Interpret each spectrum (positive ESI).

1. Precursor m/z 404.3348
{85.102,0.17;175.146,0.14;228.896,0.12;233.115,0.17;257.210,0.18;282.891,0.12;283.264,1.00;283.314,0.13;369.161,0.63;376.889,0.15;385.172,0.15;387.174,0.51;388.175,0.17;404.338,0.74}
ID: Best ion formula, uncertain: C22H46NO5+. A better scan would help confirm this. RT 369 s.

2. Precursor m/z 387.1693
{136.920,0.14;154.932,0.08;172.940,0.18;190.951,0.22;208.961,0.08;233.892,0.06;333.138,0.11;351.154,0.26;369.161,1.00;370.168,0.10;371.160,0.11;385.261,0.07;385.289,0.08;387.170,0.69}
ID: Losses from the precursor: H2O to 369.161, 3 H2O to 333.138. Formula candidates: C17H28N2O6P+ (50% of fragment height). The first would be C17H27N2O6P as [M+H]+. If C17H28N2O6P+: assigned ions: 369.161 C17H26N2O5P+, 333.138 C17H22N2O3P+, 190.951 C3N2O6P+. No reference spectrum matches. RT 370 s.

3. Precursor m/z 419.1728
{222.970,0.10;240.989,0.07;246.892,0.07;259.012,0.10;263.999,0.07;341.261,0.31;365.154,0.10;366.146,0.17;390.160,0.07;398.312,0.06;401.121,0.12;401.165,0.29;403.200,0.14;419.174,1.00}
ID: Losses from the precursor: H2O to 401.165. Formula: undetermined. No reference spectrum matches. RT 370 s.

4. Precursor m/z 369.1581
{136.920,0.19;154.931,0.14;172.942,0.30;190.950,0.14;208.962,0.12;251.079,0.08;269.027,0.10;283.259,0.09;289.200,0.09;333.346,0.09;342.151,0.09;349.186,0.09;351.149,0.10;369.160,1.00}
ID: Losses from the precursor: H2O to 351.149, SO3 to 289.200. Formula: undetermined. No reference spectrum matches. RT 373 s.

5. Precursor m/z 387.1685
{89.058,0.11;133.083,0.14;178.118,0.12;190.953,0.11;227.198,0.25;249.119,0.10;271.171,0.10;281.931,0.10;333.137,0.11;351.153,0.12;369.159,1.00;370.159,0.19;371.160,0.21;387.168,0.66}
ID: Losses from the precursor: H2O to 369.159, 3 H2O to 333.137. Low-mass fragments fit 89.058 C4H9O2+. Formula: undetermined. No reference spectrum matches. RT 373 s.

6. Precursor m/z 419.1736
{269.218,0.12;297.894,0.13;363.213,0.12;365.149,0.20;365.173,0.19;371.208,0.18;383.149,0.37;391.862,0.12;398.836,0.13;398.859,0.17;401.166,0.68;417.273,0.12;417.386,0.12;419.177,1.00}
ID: Losses from the precursor: H2O to 401.166. Formula candidates: C21H28N2O5P+ (38% of fragment height). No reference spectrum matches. RT 382 s.

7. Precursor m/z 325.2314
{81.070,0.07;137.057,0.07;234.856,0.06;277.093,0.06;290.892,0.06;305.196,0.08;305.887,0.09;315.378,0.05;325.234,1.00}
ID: Best ion formula, uncertain: C17H34NaO4+. This ion alone may not settle the call. RT 386 s.

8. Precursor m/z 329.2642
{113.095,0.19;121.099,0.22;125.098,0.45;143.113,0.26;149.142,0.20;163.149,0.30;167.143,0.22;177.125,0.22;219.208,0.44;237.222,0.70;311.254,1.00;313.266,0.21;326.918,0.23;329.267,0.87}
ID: Losses from the precursor: H2O to 311.254. Low-mass fragments fit 149.142 C5H17N4O+. Formula: undetermined. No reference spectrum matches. RT 401 s.

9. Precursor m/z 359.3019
{95.086,0.09 = C7H11+;107.082,0.06;109.098,0.18;149.131,0.10;175.146,0.08;177.161,0.05;189.162,0.07 = C14H21+;203.178,0.06 = C15H23+;243.211,0.06 = C18H27+;299.273,0.24 = C22H35+ (CH4N2O lost);300.280,0.05;316.301,0.11 = C22H38N+ (HNCO lost);342.273,0.07;359.306,1.00 = C23H39N2O+ (precursor)}
ID: Best ion formula, uncertain: C23H39N2O+. A better scan would help confirm this. RT 408 s.

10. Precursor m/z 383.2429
{89.065,0.12;107.070,1.00 = C4H11O3+;107.109,0.10;187.001,0.06;222.019,0.06;273.093,0.06;285.975,0.06;315.176,0.05;336.327,0.22;336.739,0.06;348.180,0.07;349.864,0.04;366.361,0.08;376.231,0.11}
ID: Tentatively 2-(2-tetradecoxyethoxy)ethyl hydrogen sulfate, CCCCCCCCCCCCCCOCCOCCOS(=O)(=O)O or a related isomer (C18H38O6S, [M+H]+). A better scan would help confirm this. RT 411 s.
Chance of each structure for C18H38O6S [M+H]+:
2-(2-tetradecoxyethoxy)ethyl hydrogen sulfate, CCCCCCCCCCCCCCOCCOCCOS(=O)(=O)O, p=57%
not listed, p=43%

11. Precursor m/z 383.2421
{89.064,0.12;95.084,0.06 = C7H11+;107.070,1.00 = C4H11O3+;108.072,0.07;187.024,0.11;195.115,0.09;197.117,0.09 = C11H17O3+;205.035,0.06;236.888,0.06;281.156,0.08 = C16H25O2S+;303.285,0.21;324.321,0.07;363.312,0.10;364.309,0.17}
ID: Best ion formula, uncertain: C18H39O6S+. A better scan would help confirm this. RT 414 s.
Chance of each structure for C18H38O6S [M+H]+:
2-(2-tetradecoxyethoxy)ethyl hydrogen sulfate, CCCCCCCCCCCCCCOCCOCCOS(=O)(=O)O, p=46%
not listed, p=54%

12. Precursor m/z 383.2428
{85.095,0.10;107.070,1.00 = C4H11O3+;108.069,0.08;187.029,0.35 = C4H11O6S+;189.159,0.09;205.032,0.07;273.164,0.06;285.245,0.07 = C17H33O3+ (CH6O3S lost);303.288,0.15 = C18H39O3+ (SO3 lost);327.087,0.09;336.275,0.11;338.202,0.09;360.980,0.08;367.273,0.08}
ID: Tentatively 2-(2-tetradecoxyethoxy)ethyl hydrogen sulfate, CCCCCCCCCCCCCCOCCOCCOS(=O)(=O)O or a related isomer (C18H38O6S, [M+H]+). A better scan would help confirm this. RT 415 s.
Chance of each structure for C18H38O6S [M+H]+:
2-(2-tetradecoxyethoxy)ethyl hydrogen sulfate, CCCCCCCCCCCCCCOCCOCCOS(=O)(=O)O, p=53%
not listed, p=47%

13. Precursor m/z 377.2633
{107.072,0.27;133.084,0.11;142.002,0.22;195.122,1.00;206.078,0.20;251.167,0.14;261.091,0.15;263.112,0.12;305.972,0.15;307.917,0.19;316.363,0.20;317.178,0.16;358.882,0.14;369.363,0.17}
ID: Best ion formula, uncertain: C21H38NaO4+. This ion alone may not settle the call. Some main peaks are unassigned, so the spectrum may be mixed. RT 415 s.

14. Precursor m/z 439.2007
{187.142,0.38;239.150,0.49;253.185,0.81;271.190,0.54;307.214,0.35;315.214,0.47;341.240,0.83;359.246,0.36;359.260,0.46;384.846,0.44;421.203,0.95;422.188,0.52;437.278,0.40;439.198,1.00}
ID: Best ion formula, uncertain: C21H28N4NaO5+. A better scan would help confirm this. RT 417 s.

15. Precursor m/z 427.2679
{89.062,0.17 = C4H9O2+;97.101,0.14 = C7H13+;106.032,0.07;133.087,0.18 = C6H13O3+;151.096,0.53 = C6H15O4+;152.097,0.07;157.098,0.07;197.223,0.08;347.316,1.00 = C20H43O4+ (SO3 lost);348.317,0.23;349.320,0.13;404.847,0.07;411.360,0.07;416.350,0.07}
ID: Tentatively 2-[2-(2-tetradecoxyethoxy)ethoxy]ethyl hydrogen sulfate, CCCCCCCCCCCCCCOCCOCCOCCOS(=O)(=O)O or a related isomer (C20H42O7S, [M+H]+). A better scan would help confirm this. RT 423 s.
Chance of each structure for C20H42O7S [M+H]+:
2-[2-(2-tetradecoxyethoxy)ethoxy]ethyl hydrogen sulfate, CCCCCCCCCCCCCCOCCOCCOCCOS(=O)(=O)O, p=56%
not listed, p=44%

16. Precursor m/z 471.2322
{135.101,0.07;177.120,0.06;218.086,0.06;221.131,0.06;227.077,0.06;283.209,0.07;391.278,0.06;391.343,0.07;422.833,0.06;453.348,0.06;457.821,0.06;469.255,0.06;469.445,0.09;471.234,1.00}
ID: Losses from the precursor: SO3 to 391.278. Low-mass fragments fit 135.101 C6H15O3+. Formula: undetermined. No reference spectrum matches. RT 424 s.

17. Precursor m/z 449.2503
{235.084,0.04;235.174,0.03;289.158,0.04;347.316,0.04;369.298,1.00 = C20H42NaO4+ (SO3 lost);370.302,0.11;410.835,0.03;415.120,0.05;446.791,0.04;447.331,0.04;449.255,0.14 = C20H42NaO7S+ (precursor)}
ID: Tentatively 2-[2-(2-tetradecoxyethoxy)ethoxy]ethyl hydrogen sulfate, CCCCCCCCCCCCCCOCCOCCOCCOS(=O)(=O)O or a related isomer (C20H42O7S, [M+Na]+). Likely class: Organic sulfuric acids and derivatives. RT 425 s.
Chance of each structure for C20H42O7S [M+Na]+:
2-[2-(2-tetradecoxyethoxy)ethoxy]ethyl hydrogen sulfate, CCCCCCCCCCCCCCOCCOCCOCCOS(=O)(=O)O, p=52%
1-[2-(2-dodecoxyethoxy)ethoxy]butan-2-yl hydrogen sulfate, CCCCCCCCCCCCOCCOCCOCC(CC)OS(=O)(=O)O, p=4%
1,1,1-triethoxytetradecan-2-yl hydrogen sulfate, CCCCCCCCCCCCC(OS(=O)(=O)O)C(OCC)(OCC)OCC, p=3%
not listed, p=41%

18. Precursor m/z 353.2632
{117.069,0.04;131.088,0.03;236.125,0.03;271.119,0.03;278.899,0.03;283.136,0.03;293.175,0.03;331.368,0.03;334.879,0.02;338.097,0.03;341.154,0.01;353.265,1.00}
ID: Best ion formula, uncertain: C19H38NaO4+. This ion alone may not settle the call. RT 425 s.

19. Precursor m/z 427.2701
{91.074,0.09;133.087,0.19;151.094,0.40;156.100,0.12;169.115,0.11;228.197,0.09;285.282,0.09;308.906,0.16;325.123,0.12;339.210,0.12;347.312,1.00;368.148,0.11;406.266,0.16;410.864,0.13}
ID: The ion is C20H43O7S+. A better scan would help confirm this. Some main peaks are unassigned, so the spectrum may be mixed. RT 425 s.

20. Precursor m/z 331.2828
{81.069,0.09 = C6H9+;109.098,0.11;123.116,0.12 = C9H15+;187.155,0.11;225.061,0.09;239.234,0.60;257.250,0.21 = C16H33O2+ (C3H6O2 lost);275.251,0.09;310.203,0.09;312.200,0.13;313.272,1.00 = C19H37O3+ (H2O lost);314.265,0.14;318.938,0.09;329.197,0.11}
ID: Tentatively the lipid MG 16:0 (C19H38O4, [M+H]+). RT 426 s.

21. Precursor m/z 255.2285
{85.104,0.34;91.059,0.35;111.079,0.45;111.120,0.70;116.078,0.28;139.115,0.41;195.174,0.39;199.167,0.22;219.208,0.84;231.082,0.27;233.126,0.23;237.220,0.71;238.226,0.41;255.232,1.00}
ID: Losses from the precursor: H2O to 237.220, 2 H2O to 219.208, C4H8 to 199.167. Formula: undetermined. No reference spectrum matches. RT 427 s.

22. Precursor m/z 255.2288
{97.101,0.20 = C7H13+;99.117,0.20 = C7H15+;101.060,0.16 = C5H9O2+;107.084,0.23;123.117,0.15 = C9H15+;125.097,0.17 = C8H13O+;135.117,0.25 = C10H15+;149.129,0.14;163.146,0.18;189.998,0.24;195.175,0.16 = C13H23O+ (C3H8O lost);219.210,1.00 = C16H27+ (2 H2O lost);237.222,0.99 = C16H29O+ (H2O lost);239.237,0.25}
ID: The ion is C16H31O2+. A better scan would help confirm this. RT 432 s.

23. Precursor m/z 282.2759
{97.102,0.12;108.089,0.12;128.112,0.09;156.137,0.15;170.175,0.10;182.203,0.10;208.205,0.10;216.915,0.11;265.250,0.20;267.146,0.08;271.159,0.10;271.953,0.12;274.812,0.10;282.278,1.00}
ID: Best ion formula, uncertain: C18H36NO+. A better scan would help confirm this. RT 435 s.

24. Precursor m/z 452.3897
{89.058,0.15;133.090,0.05;134.091,0.04;177.131,0.05;207.057,0.05;239.152,0.10;256.165,0.05;394.287,0.05;415.756,0.04;435.367,1.00 = C24H51O6+ (NH3 lost);436.373,0.24;437.377,0.09;446.847,0.04;452.393,0.07 = C24H54NO6+ (precursor)}
ID: Ion C24H54NO6+, likely [M+NH4]+ of C24H50O6; structure open. A better scan would help confirm this. RT 441 s.
Chance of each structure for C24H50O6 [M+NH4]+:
CCCCCCCCCCCCCCOCCOCCOCCOCCOCCO, p=42%
not listed, p=58%

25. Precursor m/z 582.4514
{153.128,0.16 = C10H17O+;184.006,0.10;196.091,0.24;241.239,0.14;249.254,0.14;253.138,0.13;283.262,1.00 = C18H35O2+;284.261,0.43 = C17H34NO2+;285.264,0.12;301.207,0.11;381.273,0.13;481.271,0.10;497.378,0.13;565.425,0.43}
ID: The ion is C30H64NO9+. Likely class: Fatty Acyls. A better scan would help confirm this. RT 456 s.

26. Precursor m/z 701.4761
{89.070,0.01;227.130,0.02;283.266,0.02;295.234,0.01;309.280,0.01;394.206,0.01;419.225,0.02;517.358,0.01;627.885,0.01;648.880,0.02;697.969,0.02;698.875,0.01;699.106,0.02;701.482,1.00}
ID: Best ion formula, uncertain: C36H70NaO11+. This ion alone may not settle the call. RT 458 s.

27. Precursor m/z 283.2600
{95.083,0.14;111.078,0.19;115.075,0.20 = C6H11O2+;125.102,0.13;135.118,0.22 = C10H15+;139.150,0.13 = C10H19+;153.129,0.15 = C10H17O+;167.144,0.31 = C11H19O+;171.140,0.20 = C10H19O2+;199.169,0.14 = C12H23O2+ (C6H12 lost);227.196,0.23;247.244,0.51 = C18H31+ (2 H2O lost);265.252,1.00 = C18H33O+ (H2O lost);283.258,0.23}
ID: Best ion formula, uncertain: C18H35O2+. A better scan would help confirm this. RT 464 s.

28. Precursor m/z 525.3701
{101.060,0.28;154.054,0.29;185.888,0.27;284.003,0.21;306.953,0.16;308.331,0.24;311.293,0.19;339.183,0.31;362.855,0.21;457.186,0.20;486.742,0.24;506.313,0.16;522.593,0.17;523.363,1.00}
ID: Best ion formula, uncertain: C28H54NaO7+. A better scan would help confirm this. RT 466 s.

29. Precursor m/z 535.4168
{81.033,0.09 = C5H5O+;89.059,0.06;90.977,0.07;133.085,0.06;145.116,0.05;229.054,0.07;256.979,0.05;297.280,0.09 = C19H37O2+;311.294,1.00 = C20H39O2+;312.298,0.13;313.305,0.06;420.317,0.07;429.353,0.11;535.424,0.12 = C29H59O8+ (precursor)}
ID: Ion C29H59O8+, likely [M+H]+ of C29H58O8; structure open. A better scan would help confirm this. RT 473 s.
Chance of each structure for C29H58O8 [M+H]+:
CCCCCCCCCCCCCCCCCC(=O)OCCOCC(O)COCCOCCOCCO (in silico), p=12%
not listed, p=88%

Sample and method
Sample origin: Homo sapiens
Mass spectrometer: maXis
Method: C18 reverse phase, ESI positive, maXis
Material: facial skin swab
Clinical group: healthy
Extract: ethanol-water 1:1
Project: Shiseido skin samples
Tags: skin, beauty products
